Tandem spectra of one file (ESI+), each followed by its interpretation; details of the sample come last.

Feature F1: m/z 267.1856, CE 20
strong (>30%): 166.0640 [C12H8N+] 167.0683 167.0784 183.0925 [C12H11N2+] 184.0949 211.1238 [C14H15N2+]
medium (5-30%): 104.0529 107.0661 117.0631 119.0676 128.0614 129.0719 130.1709 139.0555 140.0538 143.0730 156.0770 165.0795 168.0708 168.0841 169.0902 170.0879 182.0812 184.1120 [C13H14N+] 185.1060 [C12H13N2+] 185.1184 210.1164 [C14H14N2+•] 212.1215 241.0820 253.1649 253.1760
weak (<5%): 140.0434 171.1260 184.1221 185.0961 210.1242
Annotation: Likely formula C18H22N2 ([M+H]+, ion C18H23N2+). A better scan would help confirm this. RT = 48 s

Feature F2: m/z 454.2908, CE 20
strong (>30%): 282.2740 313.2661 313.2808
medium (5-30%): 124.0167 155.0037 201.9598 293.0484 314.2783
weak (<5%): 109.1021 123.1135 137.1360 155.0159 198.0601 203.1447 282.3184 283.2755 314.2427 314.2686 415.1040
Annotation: Composition C21H45NO7P+; not identified further. RT = 116 s

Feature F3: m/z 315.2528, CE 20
strong (>30%): 107.0845 [C8H11+] 121.1003 139.1114 [C9H15O+] 185.1170 [C10H17O3+]
medium (5-30%): 105.0693 [C8H9+] 111.1118 111.1180 [C8H15+] 115.1114 [C7H15O+] 121.1085 139.1031 149.0941 157.1207 185.0863 272.1593
weak (<5%): 122.1072 131.0822 139.0767 157.1064 188.1185 241.1731 256.2811
Annotation: [M+H]+ of C18H34O4; best candidate, uncertain: Dibutyl sebacate, CCCCOC(=O)CCCCCCCCC(=O)OCCCC. Likely class: Fatty Acyls. RT = 136 s.
Candidates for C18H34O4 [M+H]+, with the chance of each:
Dibutyl sebacate, CCCCOC(=O)CCCCCCCCC(=O)OCCCC 60%
bis(2-methylpropyl) decanedioate, CC(C)COC(=O)CCCCCCCCC(=O)OCC(C)C 6%
something else 34%

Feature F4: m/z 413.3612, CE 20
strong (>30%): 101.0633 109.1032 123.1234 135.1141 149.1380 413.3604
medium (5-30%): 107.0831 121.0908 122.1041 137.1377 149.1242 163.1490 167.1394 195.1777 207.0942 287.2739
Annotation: Ion formula probably C25H49O4+. A better scan would help confirm this. Some main peaks are unassigned, so the spectrum may be mixed. RT = 144 s

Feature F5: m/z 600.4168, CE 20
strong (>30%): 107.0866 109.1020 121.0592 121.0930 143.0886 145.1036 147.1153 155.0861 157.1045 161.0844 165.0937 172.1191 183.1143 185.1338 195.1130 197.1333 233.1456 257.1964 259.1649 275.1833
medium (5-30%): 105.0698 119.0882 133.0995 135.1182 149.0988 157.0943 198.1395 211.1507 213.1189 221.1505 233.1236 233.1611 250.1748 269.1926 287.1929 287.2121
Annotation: Fragments with one fitting formula: 155.0861 C12H11+, 109.1020 C8H13+, 107.0866 C8H11+, 105.0698 C8H9+. No confident formula. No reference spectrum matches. RT = 153 s

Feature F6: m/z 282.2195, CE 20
strong (>30%): 134.0968 [C9H12N+] 282.2233 [precursor]
medium (5-30%): 135.0987 210.1235 211.1333
weak (<5%): 106.0627 132.0799 134.8877 135.1079 135.1525 148.1064 182.0969 [C13H12N+] 212.1541 213.1301 226.1611
Annotation: Likely formula C20H27N ([M+H]+, ion C20H28N+). Likely class: Benzene and substituted derivatives. A better scan would help confirm this. RT = 160 s.
Candidates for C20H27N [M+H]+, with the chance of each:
N-phenyl-4-(2,4,4-trimethylpentan-2-yl)aniline, CC(C)(C)CC(C)(C)c1ccc(Nc2ccccc2)cc1 29%
DBDPA, CC(C)(C)c1ccc(Nc2ccc(C(C)(C)C)cc2)cc1 3%
something else 68%

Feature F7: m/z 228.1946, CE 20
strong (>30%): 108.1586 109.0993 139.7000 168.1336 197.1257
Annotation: Ion formula probably C13H26NO2+. Some main peaks are unassigned, so the spectrum may be mixed. RT = 162 s

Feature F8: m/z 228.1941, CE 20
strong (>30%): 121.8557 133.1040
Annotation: Ion formula probably C13H26NO2+. A better scan would help confirm this. Some main peaks are unassigned, so the spectrum may be mixed. RT = 163 s

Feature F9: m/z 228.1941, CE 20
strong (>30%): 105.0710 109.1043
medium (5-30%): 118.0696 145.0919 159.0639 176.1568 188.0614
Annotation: Composition C13H26NO2+; not identified further. A better scan would help confirm this. Some main peaks are unassigned, so the spectrum may be mixed. RT = 163 s

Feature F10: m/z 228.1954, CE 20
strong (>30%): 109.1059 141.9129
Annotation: Composition C13H26NO2+; not identified further. A better scan would help confirm this. Some main peaks are unassigned, so the spectrum may be mixed. RT = 163 s

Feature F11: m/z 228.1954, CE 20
strong (>30%): 109.1014 [C8H13+] 160.0474
medium (5-30%): 121.0972
Annotation: Composition C13H26NO2+; not identified further. RT = 163 s

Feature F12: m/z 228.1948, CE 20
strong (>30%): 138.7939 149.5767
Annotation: Composition C13H26NO2+; not identified further. A better scan would help confirm this. Some main peaks are unassigned, so the spectrum may be mixed. RT = 171 s

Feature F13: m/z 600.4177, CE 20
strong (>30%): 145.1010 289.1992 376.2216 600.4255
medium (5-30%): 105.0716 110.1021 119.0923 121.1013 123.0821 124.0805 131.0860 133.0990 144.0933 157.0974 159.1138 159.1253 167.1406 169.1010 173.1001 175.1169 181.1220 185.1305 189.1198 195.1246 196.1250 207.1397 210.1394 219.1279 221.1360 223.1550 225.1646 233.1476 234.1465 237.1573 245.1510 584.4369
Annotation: Fragments with one fitting formula: 169.1010 C13H13+, 145.1010 C11H13+, 131.0860 C10H11+. No confident formula. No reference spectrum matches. RT = 181 s

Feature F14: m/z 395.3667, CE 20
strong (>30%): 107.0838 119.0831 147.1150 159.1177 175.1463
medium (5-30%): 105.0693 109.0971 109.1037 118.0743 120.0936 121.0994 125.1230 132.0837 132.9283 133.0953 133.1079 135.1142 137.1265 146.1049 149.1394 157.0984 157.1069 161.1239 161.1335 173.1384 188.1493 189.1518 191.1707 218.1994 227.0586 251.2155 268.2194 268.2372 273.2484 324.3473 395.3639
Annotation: Composition C29H47+; not identified further. May be an in-source fragment. Some main peaks are unassigned, so the spectrum may be mixed. RT = 198 s

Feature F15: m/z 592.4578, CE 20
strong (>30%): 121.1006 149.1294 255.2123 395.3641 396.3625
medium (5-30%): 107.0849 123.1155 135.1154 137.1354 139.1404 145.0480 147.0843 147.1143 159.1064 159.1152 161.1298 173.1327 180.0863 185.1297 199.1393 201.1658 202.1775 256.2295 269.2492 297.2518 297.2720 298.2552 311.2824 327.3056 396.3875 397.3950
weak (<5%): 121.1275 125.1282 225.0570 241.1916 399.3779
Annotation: Composition C35H62NO6+; not identified further. A better scan would help confirm this. RT = 198 s

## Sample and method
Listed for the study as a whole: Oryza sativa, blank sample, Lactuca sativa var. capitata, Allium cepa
Acquired on: Waters Xevo G2 Q-Tof
Sample: organism: Musa x paradisiaca; tissue: pericarp
Dataset: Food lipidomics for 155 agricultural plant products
